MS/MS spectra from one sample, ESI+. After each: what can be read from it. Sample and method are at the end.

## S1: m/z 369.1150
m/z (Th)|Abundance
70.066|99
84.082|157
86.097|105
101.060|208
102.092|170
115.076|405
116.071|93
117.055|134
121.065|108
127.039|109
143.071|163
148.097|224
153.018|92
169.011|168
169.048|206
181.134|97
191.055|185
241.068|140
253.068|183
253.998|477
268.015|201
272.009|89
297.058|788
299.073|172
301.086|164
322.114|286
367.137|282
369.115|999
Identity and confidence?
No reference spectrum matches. No confident formula. Low-mass fragments fit 148.097 C6H14NO3+, 143.071 C7H11O3+, 127.039 C6H7O3+, 121.065 C8H9O+, 117.055 C5H9O3+, 116.071 C5H10NO2+, 115.076 C6H11O2+, 102.092 C5H12NO+, 101.060 C5H9O2+, 86.097 C5H12N+, 84.082 C5H10N+, 70.066 C4H8N+. Often a marker: 84.082 (lysine or pipecolate immonium); isomers are possible. RT = 225 s

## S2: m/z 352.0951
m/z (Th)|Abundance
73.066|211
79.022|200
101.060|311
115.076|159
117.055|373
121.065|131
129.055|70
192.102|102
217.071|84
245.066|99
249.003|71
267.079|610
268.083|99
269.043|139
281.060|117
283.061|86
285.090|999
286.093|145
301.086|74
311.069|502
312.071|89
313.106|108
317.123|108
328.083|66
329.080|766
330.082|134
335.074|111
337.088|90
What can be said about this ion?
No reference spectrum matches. No confident formula. Low-mass fragments fit 129.055 C6H9O3+, 121.065 C8H9O+, 117.055 C5H9O3+, 115.076 C6H11O2+, 101.060 C5H9O2+, 73.066 C4H9O+. RT = 225 s

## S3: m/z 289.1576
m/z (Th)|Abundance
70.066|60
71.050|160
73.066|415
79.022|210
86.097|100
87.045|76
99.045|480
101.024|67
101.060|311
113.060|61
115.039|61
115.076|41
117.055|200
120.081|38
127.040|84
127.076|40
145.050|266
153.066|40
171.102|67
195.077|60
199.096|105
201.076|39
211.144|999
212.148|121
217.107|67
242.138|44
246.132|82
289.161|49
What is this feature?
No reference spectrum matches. Formula candidates: C13H25N2O3S+ (80% of fragment height). If right, neutral C13H24N2O3S, [M+H]+. Under C13H25N2O3S+: assigned ions: 211.144 C11H19N2O2+, 171.102 C9H15O3+, 153.066 C7H9N2O2+, 127.076 C7H11O2+, 127.040 C6H7O3+, 117.055 C5H9O3+, 115.076 C6H11O2+, 115.039 C5H7O3+, 113.060 C6H9O2+, 101.060 C5H9O2+, 101.024 C4H5O3+, 99.045 C5H7O2+, 87.045 C4H7O2+, 86.097 C5H12N+, 79.022 C2H7OS+, 73.066 C4H9O+, 71.050 C4H7O+, 70.066 C4H8N+. RT = 225 s

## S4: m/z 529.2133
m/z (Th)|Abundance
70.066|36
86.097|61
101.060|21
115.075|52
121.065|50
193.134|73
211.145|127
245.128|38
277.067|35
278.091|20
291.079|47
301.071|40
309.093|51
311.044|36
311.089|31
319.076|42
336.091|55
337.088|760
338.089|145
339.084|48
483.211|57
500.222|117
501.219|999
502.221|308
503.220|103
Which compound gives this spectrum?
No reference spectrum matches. No confident formula. Neutral losses: CO to 501.219. Low-mass fragments fit 86.097 C5H12N+. RT = 225 s

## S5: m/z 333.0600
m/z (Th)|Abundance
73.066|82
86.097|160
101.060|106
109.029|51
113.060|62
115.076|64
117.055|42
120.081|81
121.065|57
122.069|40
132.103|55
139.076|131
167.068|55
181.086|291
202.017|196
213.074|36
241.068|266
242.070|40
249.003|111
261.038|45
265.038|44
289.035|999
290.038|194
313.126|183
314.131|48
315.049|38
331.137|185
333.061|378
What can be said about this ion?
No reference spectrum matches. Formula candidates: C10H14N4O7P+ (66% of fragment height). Low-mass fragments fit 132.103 C6H14NO2+, 121.065 C8H9O+, 120.081 C8H10N+, 115.076 C6H11O2+, 113.060 C6H9O2+, 109.029 C6H5O2+, 101.060 C5H9O2+, 86.097 C5H12N+. Often a marker: 86.097 (leucine or isoleucine immonium); isomers are possible. RT = 226 s

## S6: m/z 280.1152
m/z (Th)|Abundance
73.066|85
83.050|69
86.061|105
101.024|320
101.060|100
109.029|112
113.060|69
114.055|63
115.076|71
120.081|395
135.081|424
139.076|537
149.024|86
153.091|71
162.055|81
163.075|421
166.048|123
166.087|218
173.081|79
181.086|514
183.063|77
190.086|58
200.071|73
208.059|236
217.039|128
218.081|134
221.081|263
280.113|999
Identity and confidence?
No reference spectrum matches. No confident formula. Low-mass fragments fit 135.081 C9H11O+, 120.081 C8H10N+, 115.076 C6H11O2+, 114.055 C5H8NO2+, 113.060 C6H9O2+, 109.029 C6H5O2+, 101.060 C5H9O2+, 101.024 C4H5O3+, 86.061 C4H8NO+, 83.050 C5H7O+, 73.066 C4H9O+. Often a marker: 120.081 (phenylalanine immonium); isomers are possible. RT = 226 s

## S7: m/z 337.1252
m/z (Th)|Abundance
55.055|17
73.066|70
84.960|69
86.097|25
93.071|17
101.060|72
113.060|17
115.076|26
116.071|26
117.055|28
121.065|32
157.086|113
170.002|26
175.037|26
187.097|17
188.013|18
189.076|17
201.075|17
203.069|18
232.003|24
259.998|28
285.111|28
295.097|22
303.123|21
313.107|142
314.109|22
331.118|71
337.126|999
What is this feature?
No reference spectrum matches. No confident formula. Low-mass fragments fit 121.065 C8H9O+, 117.055 C5H9O3+, 116.071 C5H10NO2+, 115.076 C6H11O2+, 113.060 C6H9O2+, 101.060 C5H9O2+, 93.071 C7H9+, 86.097 C5H12N+. Often a marker: 86.097 (leucine or isoleucine immonium); isomers are possible. RT = 226 s

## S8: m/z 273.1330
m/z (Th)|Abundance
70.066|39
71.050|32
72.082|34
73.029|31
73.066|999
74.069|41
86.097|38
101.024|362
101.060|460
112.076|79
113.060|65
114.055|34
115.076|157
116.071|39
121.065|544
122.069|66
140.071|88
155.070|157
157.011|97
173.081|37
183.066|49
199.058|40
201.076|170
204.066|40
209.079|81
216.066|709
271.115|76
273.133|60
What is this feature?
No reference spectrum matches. No confident formula. Low-mass fragments fit 140.071 C7H10NO2+, 121.065 C8H9O+, 115.076 C6H11O2+, 113.060 C6H9O2+, 112.076 C6H10NO+, 101.060 C5H9O2+, 101.024 C4H5O3+, 73.066 C4H9O+. RT = 227 s

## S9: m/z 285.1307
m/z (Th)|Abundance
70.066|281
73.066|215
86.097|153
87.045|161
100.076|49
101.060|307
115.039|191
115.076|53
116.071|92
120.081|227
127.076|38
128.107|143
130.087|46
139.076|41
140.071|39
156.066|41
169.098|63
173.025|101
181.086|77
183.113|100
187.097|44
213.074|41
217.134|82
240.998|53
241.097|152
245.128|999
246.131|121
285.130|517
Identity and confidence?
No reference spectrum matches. No confident formula. Low-mass fragments fit 128.107 C7H14NO+, 120.081 C8H10N+, 116.071 C5H10NO2+, 115.076 C6H11O2+, 115.039 C5H7O3+, 101.060 C5H9O2+, 87.045 C4H7O2+, 73.066 C4H9O+. Often a marker: 120.081 (phenylalanine immonium); isomers are possible. RT = 227 s

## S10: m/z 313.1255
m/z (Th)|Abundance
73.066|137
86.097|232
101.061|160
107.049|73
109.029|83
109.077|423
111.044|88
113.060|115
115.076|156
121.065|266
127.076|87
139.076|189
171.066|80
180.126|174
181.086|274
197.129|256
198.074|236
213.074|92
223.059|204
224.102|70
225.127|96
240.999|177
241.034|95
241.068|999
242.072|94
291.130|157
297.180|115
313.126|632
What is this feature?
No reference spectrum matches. Formula candidates: C11H17N6O5+ (68% of fragment height). Low-mass fragments fit 127.076 C7H11O2+, 121.065 C8H9O+, 115.076 C6H11O2+, 111.044 C6H7O2+, 109.077 C6H9N2+, 109.029 C6H5O2+, 107.049 C7H7O+, 101.061 C5H9O2+, 86.097 C5H12N+. Often a marker: 86.097 (leucine or isoleucine immonium); isomers are possible. RT = 227 s

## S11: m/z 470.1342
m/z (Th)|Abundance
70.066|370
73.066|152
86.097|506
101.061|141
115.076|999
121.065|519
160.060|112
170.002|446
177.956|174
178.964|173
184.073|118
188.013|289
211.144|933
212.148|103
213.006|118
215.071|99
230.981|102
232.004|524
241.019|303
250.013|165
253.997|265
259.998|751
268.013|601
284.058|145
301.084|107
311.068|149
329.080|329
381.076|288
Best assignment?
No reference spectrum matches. No confident formula. Low-mass fragments fit 115.076 C6H11O2+, 101.061 C5H9O2+, 86.097 C5H12N+, 73.066 C4H9O+. RT = 227 s

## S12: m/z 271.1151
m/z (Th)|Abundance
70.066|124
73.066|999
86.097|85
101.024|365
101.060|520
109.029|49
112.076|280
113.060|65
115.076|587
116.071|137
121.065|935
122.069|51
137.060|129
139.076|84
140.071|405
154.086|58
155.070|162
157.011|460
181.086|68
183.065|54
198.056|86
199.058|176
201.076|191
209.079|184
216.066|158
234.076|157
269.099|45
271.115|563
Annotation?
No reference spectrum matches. No confident formula. Low-mass fragments fit 121.065 C8H9O+, 116.071 C5H10NO2+, 115.076 C6H11O2+, 113.060 C6H9O2+, 112.076 C6H10NO+, 101.060 C5H9O2+, 101.024 C4H5O3+, 73.066 C4H9O+, 70.066 C4H8N+. RT = 227 s

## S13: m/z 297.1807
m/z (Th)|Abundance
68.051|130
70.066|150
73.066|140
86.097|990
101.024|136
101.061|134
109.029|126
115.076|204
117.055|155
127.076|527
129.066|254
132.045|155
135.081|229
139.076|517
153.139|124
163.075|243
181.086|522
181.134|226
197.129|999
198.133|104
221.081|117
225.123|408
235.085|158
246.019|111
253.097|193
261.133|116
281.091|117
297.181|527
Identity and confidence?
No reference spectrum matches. Formula candidates: C15H25N2O4+ (82% of fragment height). Low-mass fragments fit 153.139 C9H17N2+, 135.081 C9H11O+, 129.066 C5H9N2O2+, 127.076 C7H11O2+, 117.055 C5H9O3+, 115.076 C6H11O2+, 109.029 C6H5O2+, 101.061 C5H9O2+, 101.024 C4H5O3+, 86.097 C5H12N+. Often a marker: 86.097 (leucine or isoleucine immonium); isomers are possible. RT = 227 s

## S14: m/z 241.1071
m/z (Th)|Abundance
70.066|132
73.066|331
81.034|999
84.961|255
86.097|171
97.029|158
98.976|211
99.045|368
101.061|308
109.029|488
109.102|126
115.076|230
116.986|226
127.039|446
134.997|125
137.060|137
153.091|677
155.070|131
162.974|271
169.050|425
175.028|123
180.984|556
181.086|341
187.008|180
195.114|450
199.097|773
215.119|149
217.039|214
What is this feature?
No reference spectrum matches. No confident formula. Neutral losses: C2H2O to 199.097, C2H4O2 to 181.086. Low-mass fragments fit 127.039 C6H7O3+, 115.076 C6H11O2+, 109.102 C8H13+, 109.029 C6H5O2+, 101.061 C5H9O2+, 99.045 C5H7O2+, 97.029 C5H5O2+, 86.097 C5H12N+, 81.034 C5H5O+. Often a marker: 86.097 (leucine or isoleucine immonium); isomers are possible. RT = 228 s

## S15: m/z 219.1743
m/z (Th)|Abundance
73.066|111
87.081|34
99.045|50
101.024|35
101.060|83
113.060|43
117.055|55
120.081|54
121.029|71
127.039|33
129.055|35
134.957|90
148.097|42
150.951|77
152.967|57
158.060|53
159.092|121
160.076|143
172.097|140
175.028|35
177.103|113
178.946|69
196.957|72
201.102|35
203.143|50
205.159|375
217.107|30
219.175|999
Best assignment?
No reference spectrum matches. No confident formula. Low-mass fragments fit 87.081 C5H11O+. RT = 228 s

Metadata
Sample origin: Fusarium fujikuroi
Acquired on: Q Exactive
Study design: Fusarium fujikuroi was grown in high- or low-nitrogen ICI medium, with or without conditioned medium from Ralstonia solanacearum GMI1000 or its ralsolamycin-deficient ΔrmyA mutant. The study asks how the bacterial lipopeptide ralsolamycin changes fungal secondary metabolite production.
Material: culture extract
Medium: low-nitrogen ICI medium (6 mM NH4NO3)
Treatment: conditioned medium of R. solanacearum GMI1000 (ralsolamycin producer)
Study: Fusarium
